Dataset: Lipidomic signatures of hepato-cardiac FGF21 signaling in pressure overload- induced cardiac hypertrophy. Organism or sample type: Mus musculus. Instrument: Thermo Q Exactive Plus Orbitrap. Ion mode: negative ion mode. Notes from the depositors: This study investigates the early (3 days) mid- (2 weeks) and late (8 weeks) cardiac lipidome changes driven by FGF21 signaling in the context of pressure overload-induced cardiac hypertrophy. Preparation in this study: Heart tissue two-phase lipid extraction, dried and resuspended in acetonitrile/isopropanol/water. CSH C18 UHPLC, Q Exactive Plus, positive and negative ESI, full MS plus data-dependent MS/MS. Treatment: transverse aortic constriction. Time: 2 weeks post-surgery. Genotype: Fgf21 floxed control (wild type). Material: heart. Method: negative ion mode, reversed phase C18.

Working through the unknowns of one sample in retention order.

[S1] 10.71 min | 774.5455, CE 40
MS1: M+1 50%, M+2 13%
• (327.2334 100) = C22H31O2-
• (774.5465 36) = C45H77NO7P- precursor
• (283.2431 31) = C21H31-
• (78.9575 31)
• (464.3146 21) = C23H47NO6P-
• (140.0107 7) = C2H7NO4P-
• (446.3032 7) = C23H45NO5P-
• (196.0373 5) = C5H11NO5P-
• (59.0124 5)
• (267.2693 5) = C18H35O-
• (229.1956 4) = C17H25-
• (163.0156 3)
Tentatively the lipid PE O-40:7 (C45H78NO7P, [M-H]-).

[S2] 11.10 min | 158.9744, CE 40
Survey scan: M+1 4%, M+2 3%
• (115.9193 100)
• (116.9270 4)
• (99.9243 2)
Reads as inorganic or metal-containing ion.

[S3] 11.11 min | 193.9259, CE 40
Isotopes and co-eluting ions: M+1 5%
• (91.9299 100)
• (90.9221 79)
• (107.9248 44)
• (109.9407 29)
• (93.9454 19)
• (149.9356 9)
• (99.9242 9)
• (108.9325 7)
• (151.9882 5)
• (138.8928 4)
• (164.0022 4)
Reads as inorganic or metal-containing ion.

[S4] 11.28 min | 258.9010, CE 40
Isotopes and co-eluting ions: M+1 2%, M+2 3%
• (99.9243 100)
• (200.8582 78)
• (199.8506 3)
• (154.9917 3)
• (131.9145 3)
Reads as inorganic or metal-containing ion.

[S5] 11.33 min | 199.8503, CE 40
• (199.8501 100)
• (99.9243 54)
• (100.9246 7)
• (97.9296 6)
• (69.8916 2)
Reads as inorganic or metal-containing ion.

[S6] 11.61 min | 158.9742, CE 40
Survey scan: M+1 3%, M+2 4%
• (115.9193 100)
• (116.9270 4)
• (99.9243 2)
Reads as inorganic or metal-containing ion.

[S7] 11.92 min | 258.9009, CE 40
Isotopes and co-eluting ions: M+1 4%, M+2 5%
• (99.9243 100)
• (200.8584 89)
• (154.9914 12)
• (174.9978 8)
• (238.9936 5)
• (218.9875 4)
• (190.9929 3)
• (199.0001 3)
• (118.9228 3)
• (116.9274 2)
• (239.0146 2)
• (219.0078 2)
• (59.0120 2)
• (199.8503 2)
Reads as inorganic or metal-containing ion.

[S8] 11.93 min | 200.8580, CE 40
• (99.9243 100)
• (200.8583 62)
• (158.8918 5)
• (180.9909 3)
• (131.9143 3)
Reads as inorganic or metal-containing ion.

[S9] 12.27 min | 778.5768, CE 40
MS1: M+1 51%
• (329.2493 100)
• (778.5765 39) = C45H81NO7P- precursor
• (78.9575 21)
• (255.2331 12) = C16H31O2-
• (466.3294 7) = C23H49NO6P-
• (764.4030 6)
• (718.5724 6)
• (414.3641 6)
• (448.3233 6)
• (352.2482 5) = C20H34NO4-
• (157.9177 5)
• (283.7721 5)
• (312.8525 5)
• (262.8555 5)
• (516.0373 5)
• (262.8855 5)
Ion formula probably C45H81NO7P-.

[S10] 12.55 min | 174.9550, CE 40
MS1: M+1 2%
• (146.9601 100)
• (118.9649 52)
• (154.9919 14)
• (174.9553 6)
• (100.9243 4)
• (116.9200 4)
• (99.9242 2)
Reads as inorganic or metal-containing ion.

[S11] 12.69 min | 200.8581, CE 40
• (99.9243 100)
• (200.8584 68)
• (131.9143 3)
Reads as inorganic or metal-containing ion.

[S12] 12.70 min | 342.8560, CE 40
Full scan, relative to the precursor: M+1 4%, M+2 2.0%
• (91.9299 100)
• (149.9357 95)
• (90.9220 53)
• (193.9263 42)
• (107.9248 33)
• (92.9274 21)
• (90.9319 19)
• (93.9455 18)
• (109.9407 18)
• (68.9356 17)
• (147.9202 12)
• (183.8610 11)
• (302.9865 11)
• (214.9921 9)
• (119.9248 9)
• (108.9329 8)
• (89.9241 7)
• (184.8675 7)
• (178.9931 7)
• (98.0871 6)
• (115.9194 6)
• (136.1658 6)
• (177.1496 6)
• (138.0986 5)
Reads as inorganic or metal-containing ion.

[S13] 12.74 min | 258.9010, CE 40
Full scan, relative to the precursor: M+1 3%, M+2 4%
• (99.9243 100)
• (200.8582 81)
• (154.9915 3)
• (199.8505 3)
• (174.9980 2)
Reads as inorganic or metal-containing ion.

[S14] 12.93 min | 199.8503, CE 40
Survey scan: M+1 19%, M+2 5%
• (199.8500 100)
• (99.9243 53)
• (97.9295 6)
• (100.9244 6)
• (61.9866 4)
Reads as inorganic or metal-containing ion.

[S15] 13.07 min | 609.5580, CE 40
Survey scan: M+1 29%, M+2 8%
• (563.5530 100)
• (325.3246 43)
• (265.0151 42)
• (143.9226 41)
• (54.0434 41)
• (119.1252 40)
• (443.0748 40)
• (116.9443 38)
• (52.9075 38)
Ion formula probably C37H73N2O4-. Some main peaks are unassigned, so the spectrum may be mixed.

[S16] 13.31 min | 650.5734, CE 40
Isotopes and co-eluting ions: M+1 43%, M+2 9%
• (604.5681 100) = C39H74NO3- (CH2O2 lost)
• (350.3430 29) = C23H44NO-
• (115.9194 15)
• (235.2059 11) = C16H27O-
• (158.9743 9)
• (307.2997 6) = C21H39O-
• (135.0974 6)
• (75.0072 6)
• (389.8148 5)
• (61.9868 5)
• (519.7814 5)
• (242.1745 5)
• (72.9074 5)
• (89.9379 4)
Ion formula C40H76NO5-; adduct and structure open. This scan alone may not settle the call.

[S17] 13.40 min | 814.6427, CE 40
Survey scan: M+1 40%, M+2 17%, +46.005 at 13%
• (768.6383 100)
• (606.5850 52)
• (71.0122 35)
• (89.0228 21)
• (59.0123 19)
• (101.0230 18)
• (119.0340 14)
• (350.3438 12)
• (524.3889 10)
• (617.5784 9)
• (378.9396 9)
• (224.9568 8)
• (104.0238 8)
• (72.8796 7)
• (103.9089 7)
Ion formula C46H88NO10-; adduct and structure open.

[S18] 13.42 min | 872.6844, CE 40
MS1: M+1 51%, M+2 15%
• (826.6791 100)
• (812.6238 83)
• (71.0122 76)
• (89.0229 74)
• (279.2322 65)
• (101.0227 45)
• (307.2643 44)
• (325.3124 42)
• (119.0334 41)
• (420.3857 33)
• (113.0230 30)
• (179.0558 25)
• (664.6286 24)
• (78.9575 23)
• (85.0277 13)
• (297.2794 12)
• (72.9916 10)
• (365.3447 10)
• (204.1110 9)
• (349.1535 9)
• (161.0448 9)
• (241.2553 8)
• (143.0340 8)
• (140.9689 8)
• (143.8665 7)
Ion formula C49H94NO11-; adduct and structure open.

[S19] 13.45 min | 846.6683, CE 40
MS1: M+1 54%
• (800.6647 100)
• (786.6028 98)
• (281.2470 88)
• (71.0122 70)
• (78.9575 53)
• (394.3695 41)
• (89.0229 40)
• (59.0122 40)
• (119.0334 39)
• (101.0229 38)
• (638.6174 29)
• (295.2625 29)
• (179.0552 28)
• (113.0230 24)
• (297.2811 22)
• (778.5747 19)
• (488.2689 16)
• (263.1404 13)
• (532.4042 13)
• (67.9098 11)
Ion formula C47H92NO11-; adduct and structure open.
